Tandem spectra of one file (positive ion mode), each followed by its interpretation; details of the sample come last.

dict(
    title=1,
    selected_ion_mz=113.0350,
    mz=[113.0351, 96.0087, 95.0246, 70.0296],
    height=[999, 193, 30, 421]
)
[M+H]+ of C4H4N2O2, probably Uracil, O=c1cc[nH]c(=O)[nH]1. Likely class: Diazines. (p = 0.79). Elutes at 1.2 min.
Ranked candidates for C4H4N2O2 [M+H]+: 0.79 Uracil, O=c1cc[nH]c(=O)[nH]1; 0.21 none of these
Peak formulas, by exact mass: 70.0296 = C3H4NO+ (loss of HNCO); 95.0246 = C4H3N2O+ (loss of H2O); 96.0087 = C4H2NO2+ (loss of NH3); 113.0351 = precursor

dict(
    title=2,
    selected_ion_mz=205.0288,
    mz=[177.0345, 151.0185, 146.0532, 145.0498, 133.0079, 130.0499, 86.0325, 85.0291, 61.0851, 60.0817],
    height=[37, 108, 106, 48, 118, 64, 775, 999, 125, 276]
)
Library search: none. No formula scored well. Elutes at 1.2 min.

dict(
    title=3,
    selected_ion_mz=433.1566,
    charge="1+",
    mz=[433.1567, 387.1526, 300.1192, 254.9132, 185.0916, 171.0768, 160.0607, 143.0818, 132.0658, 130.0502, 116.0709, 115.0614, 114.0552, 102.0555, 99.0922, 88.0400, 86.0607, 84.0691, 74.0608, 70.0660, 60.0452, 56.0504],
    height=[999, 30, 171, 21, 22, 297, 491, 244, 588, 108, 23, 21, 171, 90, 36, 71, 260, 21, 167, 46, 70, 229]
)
Best ion formula, uncertain: C16H25N4O10+. (p = 0.57). Elutes at 1.2 min.
Peak formulas, by exact mass: 56.0504 = C3H6N+; 60.0452 = C2H6NO+; 70.0660 = C4H8N+; 74.0608 = C3H8NO+; 86.0607 = C4H8NO+; 88.0400 = C3H6NO2+; 99.0922 = C5H11N2+; 102.0555 = C4H8NO2+; 114.0552 = C5H8NO2+; 130.0502 = C5H8NO3+; 132.0658 = C5H10NO3+; 143.0818 = C6H11N2O2+; 160.0607 = C6H10NO4+; 171.0768 = C7H11N2O3+; 300.1192 = C12H18N3O6+; 387.1526 = C15H23N4O8+ (loss of CH2O2); 433.1567 = precursor

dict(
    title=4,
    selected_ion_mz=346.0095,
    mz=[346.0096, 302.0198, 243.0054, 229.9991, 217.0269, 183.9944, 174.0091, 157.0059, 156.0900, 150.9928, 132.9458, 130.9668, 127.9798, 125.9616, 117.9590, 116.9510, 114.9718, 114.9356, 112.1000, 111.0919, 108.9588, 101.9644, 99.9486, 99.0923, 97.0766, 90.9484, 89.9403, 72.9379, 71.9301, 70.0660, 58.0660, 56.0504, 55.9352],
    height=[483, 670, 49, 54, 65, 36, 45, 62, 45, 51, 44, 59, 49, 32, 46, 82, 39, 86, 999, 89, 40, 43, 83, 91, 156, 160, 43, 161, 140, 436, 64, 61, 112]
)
Probably not a sample metabolite as such: iron adduct ion, FeC10H14N2O8+. (p = 0.67). Elutes at 1.2 min.

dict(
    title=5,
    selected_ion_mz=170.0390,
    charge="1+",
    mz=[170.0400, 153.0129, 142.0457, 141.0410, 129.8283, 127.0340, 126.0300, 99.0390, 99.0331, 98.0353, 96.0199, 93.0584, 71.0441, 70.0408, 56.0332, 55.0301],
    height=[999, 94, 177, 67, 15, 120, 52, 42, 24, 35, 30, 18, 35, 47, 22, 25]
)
The ion is C5H5N4O3+. The selected precursor is its M+1 isotope peak. Elutes at 1.2 min.

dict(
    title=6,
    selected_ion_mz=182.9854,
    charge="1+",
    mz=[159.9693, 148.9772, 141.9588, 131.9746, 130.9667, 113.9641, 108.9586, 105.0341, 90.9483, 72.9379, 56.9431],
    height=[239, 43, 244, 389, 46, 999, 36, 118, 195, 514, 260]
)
Reads as inorganic or metal-containing ion. (p = 0.80). Elutes at 1.2 min.

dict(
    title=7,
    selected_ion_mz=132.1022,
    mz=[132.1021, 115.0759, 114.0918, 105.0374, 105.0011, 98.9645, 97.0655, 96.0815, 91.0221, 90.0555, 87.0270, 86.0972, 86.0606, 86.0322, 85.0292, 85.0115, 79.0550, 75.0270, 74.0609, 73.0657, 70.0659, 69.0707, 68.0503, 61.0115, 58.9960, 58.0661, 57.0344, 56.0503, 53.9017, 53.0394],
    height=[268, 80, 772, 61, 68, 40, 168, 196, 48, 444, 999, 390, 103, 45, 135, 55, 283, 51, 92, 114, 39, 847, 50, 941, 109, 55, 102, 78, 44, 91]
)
Ion C6H14NO2+, likely [M+H]+ of C6H13NO2; structure open. (p = 0.75). Elutes at 1.3 min.
Ranked candidates for C6H13NO2 [M+H]+: 0.10 Aminocaproic acid, NCCCCCC(=O)O; 0.03 4-amino-2-hydroxyhexan-3-one, CCC(N)C(=O)C(C)O; 0.87 none of these
Peak formulas, by exact mass: 53.0394 = C4H5+ (loss of C2H9NO2); 56.0503 = C3H6N+ (loss of C3H8O2); 57.0344 = C3H5O+ (loss of C3H9NO); 58.0661 = C3H8N+ (loss of C3H6O2); 68.0503 = C4H6N+ (loss of C2H8O2); 69.0707 = C5H9+ (loss of CH5NO2); 73.0657 = C4H9O+ (loss of C2H5NO); 74.0609 = C3H8NO+ (loss of C3H6O); 79.0550 = C6H7+ (loss of 2 H2O + NH3); 86.0606 = C4H8NO+ (loss of C2H6O); 86.0972 = C5H12N+ (loss of CH2O2); 90.0555 = C3H8NO2+ (loss of C3H6); 96.0815 = C6H10N+ (loss of 2 H2O); 97.0655 = C6H9O+ (loss of H2O + NH3); 114.0918 = C6H12NO+ (loss of H2O); 115.0759 = C6H11O2+ (loss of NH3); 132.1021 = precursor

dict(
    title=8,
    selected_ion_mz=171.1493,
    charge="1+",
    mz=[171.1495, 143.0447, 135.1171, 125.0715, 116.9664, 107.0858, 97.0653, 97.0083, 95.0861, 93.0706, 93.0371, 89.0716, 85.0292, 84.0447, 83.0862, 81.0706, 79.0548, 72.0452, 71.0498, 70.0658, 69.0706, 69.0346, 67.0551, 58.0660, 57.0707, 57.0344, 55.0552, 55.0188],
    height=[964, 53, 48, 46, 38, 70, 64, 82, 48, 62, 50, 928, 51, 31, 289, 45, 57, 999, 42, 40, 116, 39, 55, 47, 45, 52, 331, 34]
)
Ion C9H19N2O+, likely [M+H]+ of C9H18N2O; structure open. (p = 0.89). Elutes at 1.3 min.
Ranked candidates for C9H18N2O [M+H]+: 0.37 3-Cyclohexyl-1,1-dimethylurea, CN(C)C(=O)NC1CCCCC1; 0.63 none of these
Peak formulas, by exact mass: 55.0552 = C4H7+; 57.0344 = C3H5O+; 57.0707 = C4H9+; 58.0660 = C3H8N+; 67.0551 = C5H7+; 69.0706 = C5H9+; 70.0658 = C4H8N+; 71.0498 = C4H7O+; 72.0452 = C3H6NO+ (loss of C6H13N); 79.0548 = C6H7+ (loss of C3H12N2O); 81.0706 = C6H9+ (loss of C3H10N2O); 83.0862 = C6H11+ (loss of C3H8N2O); 89.0716 = C3H9N2O+ (loss of C6H10); 93.0706 = C7H9+ (loss of C2H10N2O); 95.0861 = C7H11+ (loss of C2H8N2O); 97.0653 = C6H9O+ (loss of C3H10N2); 107.0858 = C8H11+ (loss of CH8N2O); 171.1495 = precursor

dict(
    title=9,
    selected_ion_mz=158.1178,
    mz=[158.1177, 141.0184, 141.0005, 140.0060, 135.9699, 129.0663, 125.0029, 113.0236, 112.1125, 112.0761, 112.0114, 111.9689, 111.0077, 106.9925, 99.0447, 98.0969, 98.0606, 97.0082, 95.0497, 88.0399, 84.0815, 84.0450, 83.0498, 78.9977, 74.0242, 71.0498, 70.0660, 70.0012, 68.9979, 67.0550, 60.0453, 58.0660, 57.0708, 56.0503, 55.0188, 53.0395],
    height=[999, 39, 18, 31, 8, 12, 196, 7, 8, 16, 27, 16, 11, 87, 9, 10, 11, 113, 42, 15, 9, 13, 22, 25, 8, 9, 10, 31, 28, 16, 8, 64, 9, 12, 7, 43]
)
Best ion formula, uncertain: C8H16NO2+. A better scan would help confirm this. Elutes at 1.3 min.

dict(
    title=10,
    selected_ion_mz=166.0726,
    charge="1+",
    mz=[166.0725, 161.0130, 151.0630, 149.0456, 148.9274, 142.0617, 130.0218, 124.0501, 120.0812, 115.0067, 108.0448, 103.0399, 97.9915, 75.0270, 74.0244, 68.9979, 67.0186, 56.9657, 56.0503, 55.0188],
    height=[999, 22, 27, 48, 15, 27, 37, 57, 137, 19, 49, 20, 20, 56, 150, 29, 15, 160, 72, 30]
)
Ion C6H8N5O+, likely [M+H]+ of C6H7N5O; structure open. Elutes at 1.3 min.

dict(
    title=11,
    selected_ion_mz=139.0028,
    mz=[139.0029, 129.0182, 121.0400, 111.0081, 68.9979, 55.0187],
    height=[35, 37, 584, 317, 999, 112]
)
Best ion formula, uncertain: C6H3O4+. Possibly formed in the source. (p = 0.74). Elutes at 1.3 min.
Peak formulas, by exact mass: 55.0187 = C3H3O+ (loss of C3O3); 68.9979 = C3HO2+ (loss of C3H2O2); 111.0081 = C5H3O3+ (loss of CO); 139.0029 = precursor

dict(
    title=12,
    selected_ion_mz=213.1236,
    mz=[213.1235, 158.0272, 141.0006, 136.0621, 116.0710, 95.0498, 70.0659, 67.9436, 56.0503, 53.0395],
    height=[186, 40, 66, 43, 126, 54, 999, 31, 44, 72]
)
Tentatively Pro-Pro, O=C(O)C1CCCN1C(=O)C1CCCN1 or a related isomer (C10H16N2O3, [M+H]+). (p = 0.58). Elutes at 1.3 min.
Ranked candidates for C10H16N2O3 [M+H]+: 0.58 Pro-Pro, O=C(O)C1CCCN1C(=O)C1CCCN1; 0.42 none of these
Peak formulas, by exact mass: 53.0395 = C4H5+; 56.0503 = C3H6N+; 70.0659 = C4H8N+; 95.0498 = C6H7O+; 116.0710 = C5H10NO2+ (loss of C5H7NO); 213.1235 = precursor

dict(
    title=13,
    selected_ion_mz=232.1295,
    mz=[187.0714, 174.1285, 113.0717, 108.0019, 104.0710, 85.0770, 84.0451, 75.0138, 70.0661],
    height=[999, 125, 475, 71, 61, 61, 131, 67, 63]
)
Best ion formula, uncertain: C9H18N3O4+. (p = 0.61). Elutes at 1.4 min.
Peak formulas, by exact mass: 70.0661 = C4H8N+; 84.0451 = C4H6NO+; 85.0770 = C4H9N2+; 104.0710 = C4H10NO2+; 113.0717 = C5H9N2O+; 187.0714 = C7H11N2O4+ (loss of C2H7N)

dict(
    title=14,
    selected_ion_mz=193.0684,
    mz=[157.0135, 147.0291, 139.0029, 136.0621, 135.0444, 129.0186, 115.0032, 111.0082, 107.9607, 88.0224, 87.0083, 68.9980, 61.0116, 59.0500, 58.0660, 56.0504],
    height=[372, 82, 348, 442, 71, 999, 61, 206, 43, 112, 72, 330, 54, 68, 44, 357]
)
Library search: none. No formula scored well. Elutes at 1.4 min.

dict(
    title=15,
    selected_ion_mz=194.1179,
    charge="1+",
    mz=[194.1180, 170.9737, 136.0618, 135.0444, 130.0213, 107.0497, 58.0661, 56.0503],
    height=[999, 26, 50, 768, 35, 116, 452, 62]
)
Tentatively (4-carboxyphenyl)methyl-trimethylazanium, C[N+](C)(C)Cc1ccc(C(=O)O)cc1 (C11H16NO2, [M]+). (p = 0.56). Elutes at 1.4 min.
Ranked candidates for C11H16NO2 [M]+: 0.56 (4-carboxyphenyl)methyl-trimethylazanium, C[N+](C)(C)Cc1ccc(C(=O)O)cc1; 0.06 (3-carboxyphenyl)methyl-trimethylazanium, C[N+](C)(C)Cc1cccc(C(=O)O)c1; 0.38 none of these
Peak formulas, by exact mass: 56.0503 = C3H6N+; 58.0661 = C3H8N+; 107.0497 = C7H7O+ (loss of C4H9NO); 135.0444 = C8H7O2+ (loss of C3H9N); 194.1180 = precursor

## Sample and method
Source: Mus musculus domesticus
Acquired on: Q Exactive
Material: serum
Title: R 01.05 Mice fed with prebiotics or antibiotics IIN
Tags: Mice serum, antibiotics, prebiotics
